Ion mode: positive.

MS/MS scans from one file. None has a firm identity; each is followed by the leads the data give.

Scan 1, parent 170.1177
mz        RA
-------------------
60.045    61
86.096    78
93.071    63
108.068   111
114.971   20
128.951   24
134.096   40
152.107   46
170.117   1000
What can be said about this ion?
Likely formula C9H15NO2 ([M+H]+, ion C9H16NO2+). Estimated probability 0.77.
Peaks:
- 170.117 precursor
- 152.107 C9H14NO+ loss of H2O
- 134.096 C9H12N+ loss of 2 H2O
- 93.071 C7H9+ loss of C2H7NO2
- 86.096 C5H12N+ loss of C4H4O2
- 60.045 C2H6NO+

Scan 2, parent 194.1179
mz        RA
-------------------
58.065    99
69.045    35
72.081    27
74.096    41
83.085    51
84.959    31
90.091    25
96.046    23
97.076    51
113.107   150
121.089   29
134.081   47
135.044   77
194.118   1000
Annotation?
Likely formula C11H15NO2 ([M+H]+, ion C11H16NO2+).

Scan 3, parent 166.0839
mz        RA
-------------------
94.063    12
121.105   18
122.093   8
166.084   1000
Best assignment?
Likely formula C7H13NO2 ([M+Na]+, ion C7H13NNaO2+). Estimated probability 0.72.
Peaks:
- 166.084 precursor
- 122.093 C6H13NNa+ loss of CO2
- 94.063 C4H9NNa+ loss of C3H4O2
